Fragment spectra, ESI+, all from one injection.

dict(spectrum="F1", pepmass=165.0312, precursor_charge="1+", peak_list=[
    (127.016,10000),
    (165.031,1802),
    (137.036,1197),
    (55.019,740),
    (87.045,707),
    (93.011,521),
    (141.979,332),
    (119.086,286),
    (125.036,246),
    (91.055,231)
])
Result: Tentative formulas, best first: C5H10O4P+, score 0.71; C7H10KO2+, score 0.10. The first would be C5H9O4P as [M+H]+. Under C5H10O4P+: peaks explained: 137.036 C4H10O3P+, 127.016 C2H8O4P+, 55.019 C3H3O+. Neutral losses: CO to 137.036. Observed at 1.5 min.

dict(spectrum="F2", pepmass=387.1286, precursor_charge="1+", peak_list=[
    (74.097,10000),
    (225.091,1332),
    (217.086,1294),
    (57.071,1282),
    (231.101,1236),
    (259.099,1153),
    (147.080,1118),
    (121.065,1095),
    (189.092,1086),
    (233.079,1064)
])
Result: Small ions: 121.065 C8H9O+, 74.097 C4H12N+, 57.071 C4H9+. Observed at 2.5 min.

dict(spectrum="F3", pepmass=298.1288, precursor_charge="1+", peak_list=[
    (252.123,10000),
    (280.118,9507,"C14H18NO5+"),
    (234.112,6006,"C13H16NO3+"),
    (220.097,5645,"C12H14NO3+"),
    (262.108,3589,"C14H16NO4+"),
    (238.107,2898,"C12H16NO4+"),
    (298.128,2698,"C14H20NO6+ (precursor)"),
    (180.102,2250,"C10H14NO2+"),
    (208.098,1548,"C11H14NO3+"),
    (192.102,1533,"C11H14NO2+")
])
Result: C14H20NO6+; most likely C14H19NO6 as [M+H]+. No structure assigned. Confidence 0.84. Observed at 3.2 min.

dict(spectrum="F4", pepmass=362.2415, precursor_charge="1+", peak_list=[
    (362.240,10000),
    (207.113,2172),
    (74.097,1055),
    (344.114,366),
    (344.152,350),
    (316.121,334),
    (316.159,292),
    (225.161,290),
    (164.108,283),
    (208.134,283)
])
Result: Small ions: 164.108 C10H14NO+, 74.097 C4H12N+. Observed at 3.3 min.

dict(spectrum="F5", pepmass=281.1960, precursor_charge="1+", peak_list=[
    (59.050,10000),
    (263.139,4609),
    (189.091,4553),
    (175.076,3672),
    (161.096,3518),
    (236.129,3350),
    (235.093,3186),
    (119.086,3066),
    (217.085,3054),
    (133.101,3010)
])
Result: C13H29O6+; most likely C13H28O6 as [M+H]+. No structure assigned. Observed at 3.4 min.

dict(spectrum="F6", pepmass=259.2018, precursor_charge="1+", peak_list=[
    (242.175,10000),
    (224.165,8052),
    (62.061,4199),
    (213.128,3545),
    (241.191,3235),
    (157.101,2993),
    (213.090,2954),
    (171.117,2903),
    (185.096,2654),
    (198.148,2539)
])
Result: Tentative formulas, best first: C13H27N2O3+, score 0.79. The first would be C13H26N2O3 as [M+H]+. Under C13H27N2O3+: fragments: 242.175 C13H24NO3+, 241.191 C13H25N2O2+, 224.165 C13H22NO2+, 62.061 C2H8NO+. Neutral losses: NH3 to 242.175, H2O to 241.191, H2O + NH3 to 224.165. Observed at 3.9 min.

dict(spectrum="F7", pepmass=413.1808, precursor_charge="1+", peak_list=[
    (74.097,10000),
    (83.049,1409,"C5H7O+"),
    (173.096,1320,"C12H13O+"),
    (75.100,1278),
    (57.071,1198,"C4H9+"),
    (145.101,1105,"C11H13+"),
    (229.122,1100,"C15H17O2+"),
    (157.101,1094,"C12H13+"),
    (187.076,1091,"C12H11O2+"),
    (159.080,1057,"C11H11O+")
])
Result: Tentative composition C20H29O9+. This ion alone may not settle the call. Confidence 0.67. Observed at 4.4 min.

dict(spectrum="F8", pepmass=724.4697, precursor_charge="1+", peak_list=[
    (89.060,10000,"C4H9O2+"),
    (133.086,5146,"C6H13O3+"),
    (87.044,1667,"C4H7O2+"),
    (99.081,1431,"C6H11O+"),
    (177.111,1273),
    (74.097,706),
    (303.331,663),
    (504.173,571),
    (81.105,561),
    (365.690,503)
])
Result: Tentative composition C32H70NO16+. Confidence 0.59. Observed at 5.1 min.
Ranked candidates for C32H66O16 [M+NH4]+: OCCOCCOCCOCCOCCOCCOCCOCCCCOCCOCCOCCOCCOCCOCCOCCO (in silico): 11% | CCOCCOCCOCCOCCOCCOCCOCCOCCOCCOCCOCCOCCOCCOCCOCCO: 4% | not listed: 85%

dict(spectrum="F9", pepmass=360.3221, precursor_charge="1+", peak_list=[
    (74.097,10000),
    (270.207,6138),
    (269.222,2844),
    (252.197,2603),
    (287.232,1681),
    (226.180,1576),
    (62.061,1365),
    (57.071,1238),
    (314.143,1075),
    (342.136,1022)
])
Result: Tentative formulas, best first: C19H42N3O3+, score 0.09. Small ions: 74.097 C4H12N+, 62.061 C2H8NO+, 57.071 C4H9+. Observed at 5.4 min.

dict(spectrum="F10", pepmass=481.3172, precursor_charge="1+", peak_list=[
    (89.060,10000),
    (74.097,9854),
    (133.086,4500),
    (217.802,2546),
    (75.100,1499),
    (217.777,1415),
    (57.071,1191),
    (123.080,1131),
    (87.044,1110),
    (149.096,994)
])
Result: Small ions: 133.086 C6H13O3+, 123.080 C8H11O+, 89.060 C4H9O2+, 87.044 C4H7O2+, 74.097 C4H12N+, 57.071 C4H9+. Observed at 5.5 min.

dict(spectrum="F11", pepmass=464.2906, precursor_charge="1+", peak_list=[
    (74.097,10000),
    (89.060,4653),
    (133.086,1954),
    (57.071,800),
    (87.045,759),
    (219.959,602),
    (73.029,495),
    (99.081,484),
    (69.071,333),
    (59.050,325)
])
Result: Small ions: 89.060 C4H9O2+, 87.045 C4H7O2+, 74.097 C4H12N+. Observed at 5.5 min.

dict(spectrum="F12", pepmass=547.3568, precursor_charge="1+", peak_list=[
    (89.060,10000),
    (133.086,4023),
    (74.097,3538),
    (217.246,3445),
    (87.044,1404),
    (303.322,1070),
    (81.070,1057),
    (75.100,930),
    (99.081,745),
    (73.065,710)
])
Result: Small ions: 133.086 C6H13O3+, 99.081 C6H11O+, 89.060 C4H9O2+, 87.044 C4H7O2+, 81.070 C6H9+, 74.097 C4H12N+, 73.065 C4H9O+. Observed at 5.8 min.

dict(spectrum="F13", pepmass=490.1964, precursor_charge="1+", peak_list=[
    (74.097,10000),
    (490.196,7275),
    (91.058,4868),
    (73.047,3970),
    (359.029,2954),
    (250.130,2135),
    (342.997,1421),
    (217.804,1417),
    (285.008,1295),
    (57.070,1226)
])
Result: Small ions: 74.097 C4H12N+, 57.070 C4H9+. Observed at 6.1 min.

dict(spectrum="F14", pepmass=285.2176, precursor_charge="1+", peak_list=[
    (72.045,10000,"C3H6NO+"),
    (240.196,1624,"C14H26NO2+"),
    (257.223,1532,"C14H29N2O2+"),
    (196.170,1460,"C12H22NO+"),
    (268.190,1080),
    (239.143,991),
    (197.132,764),
    (225.127,709),
    (222.185,704,"C14H24NO+"),
    (81.070,571,"C6H9+")
])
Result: Tentative composition C15H29N2O3+. Confidence 0.79. Observed at 6.3 min.

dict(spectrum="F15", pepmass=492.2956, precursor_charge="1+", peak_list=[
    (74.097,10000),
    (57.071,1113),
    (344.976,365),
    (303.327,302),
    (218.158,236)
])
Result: Tentative formulas, best first: C27H42NO7+, score 0.25. Small ions: 74.097 C4H12N+. Observed at 7.0 min.

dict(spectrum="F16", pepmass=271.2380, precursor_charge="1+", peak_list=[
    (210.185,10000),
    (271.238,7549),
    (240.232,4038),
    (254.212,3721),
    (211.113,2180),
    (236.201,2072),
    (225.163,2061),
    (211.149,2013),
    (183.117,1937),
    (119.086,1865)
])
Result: Tentative formulas, best first: C15H31N2O2+, score 0.87. The first would be C15H30N2O2 as [M+H]+. Under C15H31N2O2+: assigned ions: 254.212 C15H28NO2+, 236.201 C15H26NO+, 210.185 C13H24NO+, 119.086 C9H11+. Neutral losses: NH3 to 254.212, H2O + NH3 to 236.201. Observed at 7.1 min.

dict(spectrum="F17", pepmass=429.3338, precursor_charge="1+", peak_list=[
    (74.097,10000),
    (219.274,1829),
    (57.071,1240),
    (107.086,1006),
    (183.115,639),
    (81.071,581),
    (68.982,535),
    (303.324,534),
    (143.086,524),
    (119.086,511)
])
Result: Tentative formulas, best first: C23H45N2O5+, score 0.14. Small ions: 143.086 C11H11+, 119.086 C9H11+, 107.086 C8H11+, 81.071 C6H9+, 74.097 C4H12N+, 57.071 C4H9+. Observed at 7.3 min.

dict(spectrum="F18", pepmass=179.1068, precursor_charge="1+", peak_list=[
    (179.107,10000,"C11H15O2+ (precursor)"),
    (155.934,5693),
    (137.923,3533),
    (57.071,3176,"C4H9+"),
    (133.101,2539,"C10H13+"),
    (96.897,2341),
    (119.086,2170,"C9H11+"),
    (105.070,1982,"C8H9+"),
    (146.961,1606),
    (128.951,1572)
])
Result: C11H15O2+; most likely C11H14O2 as [M+H]+. No structure assigned. Confidence 0.71. Observed at 8.0 min.

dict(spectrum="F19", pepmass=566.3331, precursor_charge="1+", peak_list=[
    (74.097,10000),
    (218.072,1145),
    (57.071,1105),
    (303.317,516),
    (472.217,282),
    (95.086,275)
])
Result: Small ions: 74.097 C4H12N+, 57.071 C4H9+. Observed at 8.1 min.

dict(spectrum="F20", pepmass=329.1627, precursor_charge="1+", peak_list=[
    (329.164,10000,"C20H22N2NaO+ (precursor)"),
    (98.985,2163),
    (283.169,1138),
    (171.116,629),
    (159.116,624,"C12H15+"),
    (95.086,504,"C7H11+"),
    (107.086,494,"C8H11+"),
    (213.127,488,"C15H17O+"),
    (199.111,484),
    (283.135,475,"C19H18NNa+•")
])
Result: C20H22N2NaO+; most likely C20H22N2O as [M+Na]+. No structure assigned. This ion alone may not settle the call. Confidence 0.70. Observed at 9.2 min.

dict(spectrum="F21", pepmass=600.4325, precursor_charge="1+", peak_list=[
    (101.060,10000,"C5H9O2+"),
    (74.097,2443),
    (59.050,1044,"C3H7O+"),
    (57.071,279),
    (117.092,277),
    (57.034,198),
    (268.161,186),
    (432.739,182),
    (363.868,179),
    (65.094,177)
])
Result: Tentative composition C29H62NO11+. Confidence 0.68. Observed at 9.3 min.

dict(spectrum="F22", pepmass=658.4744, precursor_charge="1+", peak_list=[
    (101.060,10000,"C5H9O2+"),
    (74.097,1328),
    (59.050,1125,"C3H7O+"),
    (303.342,292),
    (159.100,292),
    (159.054,231),
    (281.692,189),
    (391.143,184),
    (523.549,178)
])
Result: C32H68NO12+; most likely C32H64O12 as [M+NH4]+. No structure assigned. Confidence 0.75. Observed at 9.6 min.
Ranked candidates for C32H64O12 [M+NH4]+: CC(=O)OC(C)COC(C)COC(C)COC(C)COC(C)COC(C)COC(C)COC(C)COC(C)COC(C)CO (in silico): 6% | CC(=O)OCC(C)OCC(C)OCC(C)OCC(C)OCC(C)OCC(C)OCC(C)OCC(C)OCC(C)OCC(C)O (in silico): 4% | CCC(=O)OCCOCC(C)OCC(C)OCC(C)OCC(C)OCC(C)OCC(C)OCC(C)OCC(C)OCC(C)O (in silico): 3% | not listed: 87%

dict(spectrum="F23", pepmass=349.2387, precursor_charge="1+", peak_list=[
    (240.150,10000,"C15H18N3+"),
    (173.107,3701,"C11H13N2+"),
    (213.138,1621),
    (110.097,1332,"C7H12N+"),
    (83.086,1310,"C6H11+"),
    (107.086,1060,"C8H11+"),
    (119.086,1025,"C9H11+"),
    (81.071,1024,"C6H9+"),
    (93.070,975,"C7H9+"),
    (131.085,857,"C10H11+")
])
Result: Tentative composition C22H29N4+. Confidence 0.66. Observed at 9.8 min.

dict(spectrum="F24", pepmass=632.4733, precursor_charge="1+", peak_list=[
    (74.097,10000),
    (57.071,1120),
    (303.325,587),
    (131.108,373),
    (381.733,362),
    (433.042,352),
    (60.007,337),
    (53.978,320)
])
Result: Tentative formulas, best first: C34H66NO9+, score 0.54. Under C34H66NO9+: fragments: 74.097 C4H12N+, 57.071 C4H9+. Observed at 10.0 min.

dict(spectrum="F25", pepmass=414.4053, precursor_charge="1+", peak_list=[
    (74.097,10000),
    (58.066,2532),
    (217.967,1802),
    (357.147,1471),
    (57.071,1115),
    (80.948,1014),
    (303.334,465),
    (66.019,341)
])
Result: Tentative formulas, best first: C24H52N3O2+, score 0.20. Small ions: 74.097 C4H12N+, 58.066 C3H8N+, 57.071 C4H9+. Observed at 10.6 min.

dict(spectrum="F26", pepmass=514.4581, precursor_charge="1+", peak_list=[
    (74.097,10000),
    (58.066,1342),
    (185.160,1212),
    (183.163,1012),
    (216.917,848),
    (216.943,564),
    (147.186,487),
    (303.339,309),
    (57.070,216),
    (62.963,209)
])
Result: Tentative formulas, best first: C29H60N3O4+, score 0.14. Small ions: 74.097 C4H12N+, 58.066 C3H8N+. Observed at 11.0 min.

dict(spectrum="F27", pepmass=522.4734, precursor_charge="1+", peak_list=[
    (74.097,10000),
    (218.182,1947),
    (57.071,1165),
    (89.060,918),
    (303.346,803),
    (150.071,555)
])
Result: Small ions: 89.060 C4H9O2+, 74.097 C4H12N+, 57.071 C4H9+. Observed at 11.1 min.

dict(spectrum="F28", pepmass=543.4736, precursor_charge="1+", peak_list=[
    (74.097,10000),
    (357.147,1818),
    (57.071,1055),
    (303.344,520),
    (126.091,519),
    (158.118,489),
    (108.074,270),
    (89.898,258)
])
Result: Tentative formulas, best first: C31H63N2O5+, score 0.76. Under C31H63N2O5+: peaks explained: 158.118 C8H16NO2+, 126.091 C7H12NO+, 74.097 C4H12N+, 57.071 C4H9+. Observed at 11.9 min.

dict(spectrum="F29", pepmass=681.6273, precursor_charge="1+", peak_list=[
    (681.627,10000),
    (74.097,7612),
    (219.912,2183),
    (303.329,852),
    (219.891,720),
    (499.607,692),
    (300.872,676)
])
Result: Tentative formulas, best first: C45H81N2O2+, score 0.10. Small ions: 74.097 C4H12N+. Observed at 12.3 min.

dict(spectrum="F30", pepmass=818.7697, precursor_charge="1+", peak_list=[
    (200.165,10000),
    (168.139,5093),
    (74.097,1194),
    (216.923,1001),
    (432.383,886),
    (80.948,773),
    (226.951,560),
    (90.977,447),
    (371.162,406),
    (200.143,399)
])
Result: Small ions: 168.139 C10H18NO+, 74.097 C4H12N+. Observed at 12.7 min.

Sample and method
Source given for the study: environmental samples
Instrument: Q Exactive HF
Preparation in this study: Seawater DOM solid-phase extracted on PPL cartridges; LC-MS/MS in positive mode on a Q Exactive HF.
Sample: method: LC-MS/MS positive mode, Q Exactive HF; material: seawater dissolved organic matter; extract: PPL solid-phase extraction; setting: incubation experiment E1
Study: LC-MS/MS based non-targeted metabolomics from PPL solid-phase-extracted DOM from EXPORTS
